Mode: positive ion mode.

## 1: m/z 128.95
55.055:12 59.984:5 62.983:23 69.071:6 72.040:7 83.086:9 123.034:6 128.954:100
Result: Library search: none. Formula: undetermined. RT = 37.8 min

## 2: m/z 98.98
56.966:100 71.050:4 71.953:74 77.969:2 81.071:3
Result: Likely inorganic or metal-containing ion. Confidence 0.80. RT = 37.8 min

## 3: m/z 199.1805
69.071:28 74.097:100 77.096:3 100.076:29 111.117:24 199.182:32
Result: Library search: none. Formula: undetermined. Low-mass fragments fit 111.117 C8H15+, 100.076 C5H10NO+, 74.097 C4H12N+, 69.071 C5H9+. RT = 37.9 min

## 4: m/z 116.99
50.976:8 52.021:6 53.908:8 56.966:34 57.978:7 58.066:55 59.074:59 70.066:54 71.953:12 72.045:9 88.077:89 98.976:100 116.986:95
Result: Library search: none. Formula: undetermined. RT = 37.9 min

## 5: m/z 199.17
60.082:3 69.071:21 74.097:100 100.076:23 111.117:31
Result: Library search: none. Formula: undetermined. Low-mass fragments fit 111.117 C8H15+, 69.071 C5H9+. RT = 37.9 min

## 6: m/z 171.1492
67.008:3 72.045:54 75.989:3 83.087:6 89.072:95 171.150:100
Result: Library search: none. Formula: undetermined. Low-mass fragments fit 89.072 C3H9N2O+, 83.087 C6H11+, 72.045 C3H6NO+. RT = 38.0 min

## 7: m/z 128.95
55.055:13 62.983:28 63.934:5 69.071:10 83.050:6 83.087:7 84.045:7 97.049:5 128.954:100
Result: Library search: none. Formula: undetermined. RT = 38.1 min

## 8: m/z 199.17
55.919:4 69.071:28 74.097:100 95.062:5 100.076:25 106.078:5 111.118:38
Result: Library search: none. Formula: undetermined. Low-mass fragments fit 111.118 C8H15+, 69.071 C5H9+. RT = 38.1 min

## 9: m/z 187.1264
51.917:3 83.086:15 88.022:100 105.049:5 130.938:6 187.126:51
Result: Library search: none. Formula: undetermined. Low-mass fragments fit 83.086 C6H11+. RT = 38.1 min

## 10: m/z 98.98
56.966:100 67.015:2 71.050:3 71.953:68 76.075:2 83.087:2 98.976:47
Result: Likely inorganic or metal-containing ion. Confidence 0.80. RT = 38.1 min

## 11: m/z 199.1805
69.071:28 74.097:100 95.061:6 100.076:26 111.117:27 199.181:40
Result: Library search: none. Formula: undetermined. Low-mass fragments fit 111.117 C8H15+, 100.076 C5H10NO+, 74.097 C4H12N+, 69.071 C5H9+. RT = 38.2 min

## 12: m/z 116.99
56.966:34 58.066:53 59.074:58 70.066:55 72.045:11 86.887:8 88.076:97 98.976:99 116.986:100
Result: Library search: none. Formula: undetermined. RT = 38.3 min

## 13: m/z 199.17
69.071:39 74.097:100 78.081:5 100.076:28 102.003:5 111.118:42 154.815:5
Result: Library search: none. Formula: undetermined. Low-mass fragments fit 111.118 C8H15+, 69.071 C5H9+. RT = 38.3 min

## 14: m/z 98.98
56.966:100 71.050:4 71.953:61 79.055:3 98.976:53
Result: Likely inorganic or metal-containing ion. Confidence 0.80. RT = 38.3 min

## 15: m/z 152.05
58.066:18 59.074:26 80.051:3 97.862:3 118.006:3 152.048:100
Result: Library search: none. Formula: undetermined. Low-mass fragments fit 58.066 C3H8N+. RT = 38.5 min

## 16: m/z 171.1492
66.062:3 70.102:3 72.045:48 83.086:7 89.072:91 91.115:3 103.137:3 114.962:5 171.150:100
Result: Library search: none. Formula: undetermined. Low-mass fragments fit 89.072 C3H9N2O+, 83.086 C6H11+, 72.045 C3H6NO+. RT = 38.5 min

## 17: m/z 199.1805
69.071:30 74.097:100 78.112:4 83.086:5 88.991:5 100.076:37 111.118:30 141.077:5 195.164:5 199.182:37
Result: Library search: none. Formula: undetermined. Low-mass fragments fit 111.118 C8H15+, 100.076 C5H10NO+, 83.086 C6H11+, 74.097 C4H12N+, 69.071 C5H9+. RT = 38.6 min

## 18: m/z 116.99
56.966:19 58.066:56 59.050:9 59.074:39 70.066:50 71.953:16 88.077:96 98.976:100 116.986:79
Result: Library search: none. Formula: undetermined. RT = 38.6 min

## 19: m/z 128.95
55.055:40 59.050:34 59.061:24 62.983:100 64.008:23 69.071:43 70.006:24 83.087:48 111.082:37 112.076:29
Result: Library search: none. Formula: undetermined. RT = 38.6 min

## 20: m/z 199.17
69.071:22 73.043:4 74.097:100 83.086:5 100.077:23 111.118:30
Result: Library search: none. Formula: undetermined. Low-mass fragments fit 111.118 C8H15+, 69.071 C5H9+. RT = 38.6 min

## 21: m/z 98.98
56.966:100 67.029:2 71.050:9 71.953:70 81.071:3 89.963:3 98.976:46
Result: Likely inorganic or metal-containing ion. Confidence 0.80. RT = 38.7 min

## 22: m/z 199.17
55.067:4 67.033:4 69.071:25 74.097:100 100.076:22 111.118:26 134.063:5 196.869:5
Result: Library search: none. Formula: undetermined. Low-mass fragments fit 111.118 C8H15+, 69.071 C5H9+. RT = 38.8 min

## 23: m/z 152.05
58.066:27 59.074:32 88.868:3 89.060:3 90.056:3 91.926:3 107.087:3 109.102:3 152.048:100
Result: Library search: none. Formula: undetermined. Low-mass fragments fit 90.056 C3H8NO2+, 89.060 C4H9O2+, 58.066 C3H8N+. RT = 38.8 min

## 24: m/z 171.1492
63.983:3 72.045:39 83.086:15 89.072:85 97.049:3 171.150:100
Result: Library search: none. Formula: undetermined. Low-mass fragments fit 89.072 C3H9N2O+, 83.086 C6H11+, 72.045 C3H6NO+. RT = 38.9 min

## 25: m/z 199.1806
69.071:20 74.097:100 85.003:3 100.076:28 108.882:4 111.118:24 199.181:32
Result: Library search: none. Formula: undetermined. Low-mass fragments fit 111.118 C8H15+, 74.097 C4H12N+, 69.071 C5H9+. RT = 38.9 min

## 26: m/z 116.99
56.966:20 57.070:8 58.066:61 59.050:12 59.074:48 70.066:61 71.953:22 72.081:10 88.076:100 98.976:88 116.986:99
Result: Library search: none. Formula: undetermined. RT = 39.0 min

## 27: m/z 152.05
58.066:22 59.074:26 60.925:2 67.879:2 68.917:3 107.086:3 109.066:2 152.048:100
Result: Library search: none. Formula: undetermined. Low-mass fragments fit 58.066 C3H8N+. RT = 39.0 min

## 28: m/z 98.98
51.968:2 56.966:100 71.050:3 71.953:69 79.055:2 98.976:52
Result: Likely inorganic or metal-containing ion. Confidence 0.80. RT = 39.0 min

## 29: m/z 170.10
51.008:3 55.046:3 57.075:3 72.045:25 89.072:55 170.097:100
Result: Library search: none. Formula: undetermined. Low-mass fragments fit 89.072 C3H9N2O+. RT = 39.1 min

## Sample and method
Species: Paenibacillus_sp
MS platform: Q Exactive
Preparation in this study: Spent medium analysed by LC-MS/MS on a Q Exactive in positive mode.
Method: Q Exactive, positive mode, LC-MS/MS
Material: spent medium
Treatment: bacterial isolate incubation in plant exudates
Strain: URHA0014
Study: Avena isolates exudates uptake
MassIVE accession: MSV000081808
